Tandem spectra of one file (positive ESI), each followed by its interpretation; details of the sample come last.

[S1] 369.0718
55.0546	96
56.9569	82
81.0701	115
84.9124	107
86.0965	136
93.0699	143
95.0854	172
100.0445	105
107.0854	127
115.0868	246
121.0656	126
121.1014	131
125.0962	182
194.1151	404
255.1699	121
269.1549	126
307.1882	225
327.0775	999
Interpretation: Small ions: 125.0962 C8H13O+, 121.1014 C9H13+, 115.0868 C5H11N2O+, 107.0854 C8H11+, 95.0854 C7H11+, 93.0699 C7H9+, 86.0965 C5H12N+, 81.0701 C6H9+, 55.0546 C4H7+. No formula scored well. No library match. RT = 3.9 min

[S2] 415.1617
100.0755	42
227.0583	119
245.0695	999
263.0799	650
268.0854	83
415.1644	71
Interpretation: Tentative formulas, best first: C19H28ClN2O6+ 0.08. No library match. RT = 3.9 min

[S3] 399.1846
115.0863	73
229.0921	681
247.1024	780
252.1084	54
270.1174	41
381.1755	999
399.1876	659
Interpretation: Precursor loses H2O to 381.1755. Small ions: 115.0863 C5H11N2O+. No formula scored well. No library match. RT = 3.9 min

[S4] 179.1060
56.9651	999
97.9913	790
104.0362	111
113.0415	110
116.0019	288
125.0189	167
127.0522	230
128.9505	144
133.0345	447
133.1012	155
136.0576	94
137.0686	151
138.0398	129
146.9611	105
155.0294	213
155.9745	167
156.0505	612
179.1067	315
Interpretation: Likely formula C11H14O2 ([M+H]+, ion C11H15O2+). Much of the strong signal is not assigned to this ion. RT = 4.0 min

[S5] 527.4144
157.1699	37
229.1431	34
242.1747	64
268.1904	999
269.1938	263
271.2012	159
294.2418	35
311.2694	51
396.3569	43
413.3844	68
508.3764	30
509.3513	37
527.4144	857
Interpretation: Likely formula C28H54N4O5 ([M+H]+, ion C28H55N4O5+). This scan alone may not settle the call. Confidence 0.85. RT = 4.0 min.
Peak formulas, by exact mass: 242.1747 C13H24NO3+; 268.1904 C15H26NO3+; 271.2012 C14H27N2O3+; 311.2694 C18H35N2O2+; 396.3569 C23H46N3O2+; 413.3844 C23H49N4O2+; 527.4144 C28H55N4O5+ precursor

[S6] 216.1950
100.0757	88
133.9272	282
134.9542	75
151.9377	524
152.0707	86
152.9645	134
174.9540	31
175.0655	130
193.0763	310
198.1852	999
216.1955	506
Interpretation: Likely formula C12H25NO2 ([M+H]+, ion C12H26NO2+). RT = 4.1 min

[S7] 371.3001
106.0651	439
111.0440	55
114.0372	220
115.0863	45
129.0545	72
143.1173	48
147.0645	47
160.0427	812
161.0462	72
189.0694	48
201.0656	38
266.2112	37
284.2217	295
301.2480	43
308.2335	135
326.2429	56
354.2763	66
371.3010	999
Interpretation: Small ions: 129.0545 C6H9O3+, 115.0863 C5H11N2O+, 111.0440 C6H7O2+, 106.0651 C7H8N+. No formula scored well. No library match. RT = 4.1 min

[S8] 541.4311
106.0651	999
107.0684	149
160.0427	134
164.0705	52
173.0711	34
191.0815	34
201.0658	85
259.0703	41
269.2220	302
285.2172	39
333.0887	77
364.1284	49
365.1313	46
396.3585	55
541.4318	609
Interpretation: Likely formula C29H56N4O5 ([M+H]+, ion C29H57N4O5+). Confidence 0.77. RT = 4.1 min.
Peak formulas, by exact mass: 106.0651 C7H8N+; 164.0705 C9H10NO2+; 201.0658 C11H9N2O2+; 269.2220 C15H29N2O2+; 396.3585 C23H46N3O2+; 541.4318 C29H57N4O5+ precursor

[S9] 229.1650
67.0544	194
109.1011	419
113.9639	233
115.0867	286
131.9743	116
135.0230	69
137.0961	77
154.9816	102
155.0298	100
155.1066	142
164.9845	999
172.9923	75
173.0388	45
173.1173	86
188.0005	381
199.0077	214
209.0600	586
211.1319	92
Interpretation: Composition C10H21N4O2+; not identified further. This scan alone may not settle the call. Much of the strong signal is not assigned to this ion. RT = 4.1 min

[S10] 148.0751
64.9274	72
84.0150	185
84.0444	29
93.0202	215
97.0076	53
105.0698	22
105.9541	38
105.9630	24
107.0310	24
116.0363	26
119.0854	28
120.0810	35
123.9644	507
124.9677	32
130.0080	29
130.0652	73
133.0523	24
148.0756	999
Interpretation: Likely formula C9H9NO ([M+H]+, ion C9H10NO+). RT = 4.1 min

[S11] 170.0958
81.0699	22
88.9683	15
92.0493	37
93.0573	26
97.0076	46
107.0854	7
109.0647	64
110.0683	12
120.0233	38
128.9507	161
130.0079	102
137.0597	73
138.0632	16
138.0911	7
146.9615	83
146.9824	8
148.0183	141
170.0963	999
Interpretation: Tentative composition C12H12N+. RT = 4.1 min

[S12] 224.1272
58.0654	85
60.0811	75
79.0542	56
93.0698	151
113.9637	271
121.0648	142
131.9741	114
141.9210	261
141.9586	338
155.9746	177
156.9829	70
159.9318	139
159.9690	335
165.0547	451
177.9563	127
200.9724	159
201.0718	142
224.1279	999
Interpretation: Composition C12H18NO3+; not identified further. This scan alone may not settle the call. Much of the strong signal is not assigned to this ion. RT = 4.2 min

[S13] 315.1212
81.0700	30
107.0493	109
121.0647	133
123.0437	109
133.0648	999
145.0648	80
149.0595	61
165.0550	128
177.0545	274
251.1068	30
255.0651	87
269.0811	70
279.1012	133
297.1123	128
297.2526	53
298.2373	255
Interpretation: [M+H]+ of C18H18O5; a weak lead is 6-Hydroxyenterolactone, O=C1OCC(Cc2cccc(O)c2)C1Cc1cc(O)ccc1O or something close to it. Class: Furanoid lignans. Confidence 0.52. RT = 4.2 min.
Peak formulas, by exact mass: 107.0493 C7H7O+; 121.0647 C8H9O+; 123.0437 C7H7O2+; 133.0648 C9H9O+; 145.0648 C10H9O+; 149.0595 C9H9O2+; 165.0550 C9H9O3+; 177.0545 C10H9O3+; 255.0651 C15H11O4+; 269.0811 C16H13O4+; 279.1012 C18H15O3+; 297.1123 C18H17O4+
Ranked candidates for C18H18O5 [M+H]+: 26% 5-Hydroxyenterolactone, O=C1OCC(Cc2cccc(O)c2)C1Cc1cc(O)cc(O)c1; 10% 4'-Hydroxyenterolactone, O=C1OCC(Cc2ccc(O)c(O)c2)C1Cc1cccc(O)c1; 8% 4-Hydroxyenterolactone, O=C1OCC(Cc2cccc(O)c2)C1Cc1ccc(O)c(O)c1; 4% 6'-Hydroxyenterolactone, O=C1OCC(Cc2cc(O)ccc2O)C1Cc1cccc(O)c1; 4% 6-Hydroxyenterolactone, O=C1OCC(Cc2cccc(O)c2)C1Cc1cc(O)ccc1O; 48% other

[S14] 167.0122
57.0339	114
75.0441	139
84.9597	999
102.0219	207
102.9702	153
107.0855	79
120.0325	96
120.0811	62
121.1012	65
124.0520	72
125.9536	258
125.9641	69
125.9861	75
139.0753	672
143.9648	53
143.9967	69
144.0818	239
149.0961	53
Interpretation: Likely calcium adduct ion: CaC5H7N2O2+. Confidence 0.60. RT = 4.2 min

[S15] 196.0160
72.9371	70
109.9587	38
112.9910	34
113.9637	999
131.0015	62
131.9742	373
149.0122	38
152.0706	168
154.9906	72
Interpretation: Likely iron adduct ion: FeC6H10N3O+. Confidence 0.86. RT = 4.3 min

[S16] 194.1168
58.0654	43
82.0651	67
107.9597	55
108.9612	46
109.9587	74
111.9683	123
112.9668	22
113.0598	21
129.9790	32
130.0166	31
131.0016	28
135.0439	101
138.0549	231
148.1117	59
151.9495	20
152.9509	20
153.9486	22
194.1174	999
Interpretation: Likely formula C11H15NO2 ([M+H]+, ion C11H16NO2+). Confidence 0.75. RT = 4.3 min.
Peak formulas, by exact mass: 58.0654 C3H8N+; 82.0651 C5H8N+; 113.0598 C6H9O2+; 135.0439 C8H7O2+; 138.0549 C7H8NO2+; 148.1117 C10H14N+; 194.1174 C11H16NO2+ precursor

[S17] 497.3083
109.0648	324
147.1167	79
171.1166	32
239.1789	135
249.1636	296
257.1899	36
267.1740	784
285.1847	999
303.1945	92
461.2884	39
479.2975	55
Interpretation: Likely formula C27H44O8 ([M+H]+, ion C27H45O8+). Confidence 0.96. RT = 4.3 min.
Peak formulas, by exact mass: 109.0648 C7H9O+; 147.1167 C11H15+; 239.1789 C18H23+; 249.1636 C19H21+; 267.1740 C19H23O+; 303.1945 C19H27O3+

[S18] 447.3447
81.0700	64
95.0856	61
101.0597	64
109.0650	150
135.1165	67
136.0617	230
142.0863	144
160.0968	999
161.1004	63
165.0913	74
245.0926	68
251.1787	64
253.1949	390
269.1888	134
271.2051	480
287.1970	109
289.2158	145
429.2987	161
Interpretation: Tentative composition C28H47O4+. This scan alone may not settle the call. Much of the strong signal is not assigned to this ion. RT = 4.4 min

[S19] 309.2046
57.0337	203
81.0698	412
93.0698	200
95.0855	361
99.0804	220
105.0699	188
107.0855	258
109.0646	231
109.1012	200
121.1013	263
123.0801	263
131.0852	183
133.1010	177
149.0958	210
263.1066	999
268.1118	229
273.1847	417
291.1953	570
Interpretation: Composition C18H29O4+; not identified further. Confidence 0.93. RT = 4.4 min.
Peak formulas, by exact mass: 57.0337 C3H5O+; 81.0698 C6H9+; 93.0698 C7H9+; 95.0855 C7H11+; 99.0804 C6H11O+; 105.0699 C8H9+; 107.0855 C8H11+; 109.0646 C7H9O+; 109.1012 C8H13+; 121.1013 C9H13+; 123.0801 C8H11O+; 131.0852 C10H11+; 133.1010 C10H13+; 149.0958 C10H13O+; 273.1847 C18H25O2+; 291.1953 C18H27O3+

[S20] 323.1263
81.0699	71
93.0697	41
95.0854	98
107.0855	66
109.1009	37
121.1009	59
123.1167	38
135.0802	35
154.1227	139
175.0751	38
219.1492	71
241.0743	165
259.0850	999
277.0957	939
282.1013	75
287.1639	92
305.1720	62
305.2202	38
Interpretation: Composition C20H19O4+; not identified further. This scan alone may not settle the call. Much of the strong signal is not assigned to this ion. RT = 4.4 min

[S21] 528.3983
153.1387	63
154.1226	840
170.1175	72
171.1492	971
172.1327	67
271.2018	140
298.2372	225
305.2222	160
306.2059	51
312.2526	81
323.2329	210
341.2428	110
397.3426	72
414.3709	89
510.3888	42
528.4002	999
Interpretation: Likely formula C28H53N3O6 ([M+H]+, ion C28H54N3O6+). This scan alone may not settle the call. Confidence 0.79. RT = 4.4 min.
Peak formulas, by exact mass: 153.1387 C9H17N2+; 154.1226 C9H16NO+; 170.1175 C9H16NO2+; 171.1492 C9H19N2O+; 172.1327 C9H18NO2+; 271.2018 C14H27N2O3+; 298.2372 C17H32NO3+; 312.2526 C18H34NO3+; 323.2329 C18H31N2O3+; 341.2428 C18H33N2O4+; 397.3426 C23H45N2O3+; 510.3888 C28H52N3O5+; 528.4002 C28H54N3O6+ precursor

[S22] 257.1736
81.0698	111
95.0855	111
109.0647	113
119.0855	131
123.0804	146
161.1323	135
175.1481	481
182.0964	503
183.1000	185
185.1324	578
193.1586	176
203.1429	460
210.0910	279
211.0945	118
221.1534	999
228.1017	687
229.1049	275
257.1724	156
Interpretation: A weak lead: FA 14:2;O2, C14H24O4, [M+H]+. Confidence 0.54. RT = 4.4 min.
Peak formulas, by exact mass: 81.0698 C6H9+; 95.0855 C7H11+; 109.0647 C7H9O+; 119.0855 C9H11+; 123.0804 C8H11O+; 161.1323 C12H17+; 175.1481 C13H19+; 185.1324 C14H17+; 193.1586 C13H21O+; 203.1429 C14H19O+; 221.1534 C14H21O2+; 257.1724 C14H25O4+ precursor

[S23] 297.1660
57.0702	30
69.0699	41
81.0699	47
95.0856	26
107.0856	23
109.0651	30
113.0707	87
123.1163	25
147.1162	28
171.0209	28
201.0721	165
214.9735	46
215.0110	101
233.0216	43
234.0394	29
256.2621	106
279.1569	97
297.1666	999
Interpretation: Composition C14H26NaO5+; not identified further. This ion alone may not settle the call. RT = 4.4 min

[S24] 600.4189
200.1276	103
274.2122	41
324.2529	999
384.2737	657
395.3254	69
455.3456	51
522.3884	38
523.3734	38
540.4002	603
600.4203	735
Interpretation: Precursor loses C2H4O2 to 540.4002. Tentative formulas, best first: C31H58N3O8+ 0.74. If C31H58N3O8+: fragments: 540.4002 C29H54N3O6+, 395.3254 C23H43N2O3+, 384.2737 C21H38NO5+, 324.2529 C19H34NO3+, 274.2122 C13H28N3O3+, 200.1276 C10H18NO3+. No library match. RT = 4.4 min

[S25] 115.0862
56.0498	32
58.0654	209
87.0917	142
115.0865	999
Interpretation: [M+H]+ of C5H10N2O; best candidate, uncertain: 1,3-Dimethyl-2-imidazolidinone, CN1CCN(C)C1=O. Confidence 0.68. RT = 4.5 min.
Peak formulas, by exact mass: 56.0498 C3H6N+; 58.0654 C3H8N+; 87.0917 C4H11N2+; 115.0865 C5H11N2O+ precursor
Ranked candidates for C5H10N2O [M+H]+: 68% 1,3-Dimethyl-2-imidazolidinone, CN1CCN(C)C1=O; 7% 1-methylpiperazin-2-one, CN1CCNCC1=O; 25% other

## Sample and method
Organism: Equus quagga boehmi
Mass spectrometer: Q Exactive
Study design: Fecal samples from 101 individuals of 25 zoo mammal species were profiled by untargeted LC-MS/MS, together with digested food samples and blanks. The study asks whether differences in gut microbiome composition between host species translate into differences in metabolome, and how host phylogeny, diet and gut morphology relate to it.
Sample metadata: material: feces; extract: 50% methanol; method: LC-MS/MS, Q Exactive, DDA
Study: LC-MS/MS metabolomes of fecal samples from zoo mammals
